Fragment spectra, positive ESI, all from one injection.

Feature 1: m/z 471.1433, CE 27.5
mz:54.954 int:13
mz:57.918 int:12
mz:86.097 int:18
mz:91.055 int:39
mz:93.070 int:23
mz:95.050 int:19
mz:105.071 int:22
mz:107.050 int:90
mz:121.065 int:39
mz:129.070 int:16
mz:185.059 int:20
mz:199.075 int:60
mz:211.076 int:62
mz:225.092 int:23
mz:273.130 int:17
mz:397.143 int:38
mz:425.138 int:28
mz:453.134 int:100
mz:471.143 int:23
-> Losses from the precursor: H2O to 453.134, C2H2O3 to 397.143. Tentative formulas, best first: C20H27N2O9S+ 0.80. If right, neutral C20H26N2O9S, [M+H]+. Under C20H27N2O9S+: fragments: 453.134 C20H25N2O8S+, 425.138 C19H25N2O7S+, 397.143 C18H25N2O6S+, 273.130 C8H21N2O8+, 185.059 C4H13N2O4S+, 129.070 C10H9+, 121.065 C8H9O+, 107.050 C7H7O+, 105.071 C8H9+, 95.050 C6H7O+, 93.070 C7H9+, 91.055 C7H7+, 86.097 C5H12N+.

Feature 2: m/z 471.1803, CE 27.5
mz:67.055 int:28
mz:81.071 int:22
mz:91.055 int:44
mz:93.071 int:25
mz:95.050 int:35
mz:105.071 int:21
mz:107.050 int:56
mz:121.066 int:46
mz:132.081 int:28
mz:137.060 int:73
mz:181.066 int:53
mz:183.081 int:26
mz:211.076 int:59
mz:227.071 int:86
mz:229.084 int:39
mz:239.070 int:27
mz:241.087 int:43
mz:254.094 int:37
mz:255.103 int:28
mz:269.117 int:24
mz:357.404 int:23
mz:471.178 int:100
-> By mass alone: 137.060 C8H9O2+, 132.081 C9H10N+, 121.066 C8H9O+, 95.050 C6H7O+.

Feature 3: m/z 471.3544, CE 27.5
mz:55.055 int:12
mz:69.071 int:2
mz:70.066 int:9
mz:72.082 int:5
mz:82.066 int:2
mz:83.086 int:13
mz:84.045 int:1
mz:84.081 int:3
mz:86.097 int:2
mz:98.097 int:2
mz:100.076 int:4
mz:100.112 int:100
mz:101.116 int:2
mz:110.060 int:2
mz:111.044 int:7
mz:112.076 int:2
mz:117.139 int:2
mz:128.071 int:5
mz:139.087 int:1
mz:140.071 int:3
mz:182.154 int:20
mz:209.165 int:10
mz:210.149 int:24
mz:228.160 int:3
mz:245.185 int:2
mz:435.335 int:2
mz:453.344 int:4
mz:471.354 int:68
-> Tentatively NCCCCCCNC(=O)CCCCC(=O)NCCCCCCNC(=O)CCCCC(=O)O (C24H46N4O5, [M+H]+). Estimated probability 0.63.
Ranked candidates for C24H46N4O5 [M+H]+: NCCCCCCNC(=O)CCCCC(=O)NCCCCCCNC(=O)CCCCC(=O)O: 63%; none of these: 37%
Fragment ions: 471.354: C24H47N4O5+ (precursor); 210.149: C12H20NO2+; 209.165: C12H21N2O+; 182.154: C11H20NO+; 128.071: C6H10NO2+; 111.044: C6H7O2+; 100.112: C6H14N+; 100.076: C5H10NO+; 83.086: C6H11+; 72.082: C4H10N+; 70.066: C4H8N+; 55.055: C4H7+

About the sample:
Source given for the study: Marchantia polymorpha
MS platform: Q Exactive
Data set: Reference metabolome of Marchantia polymorpha, several tissues, redundant spectra removed
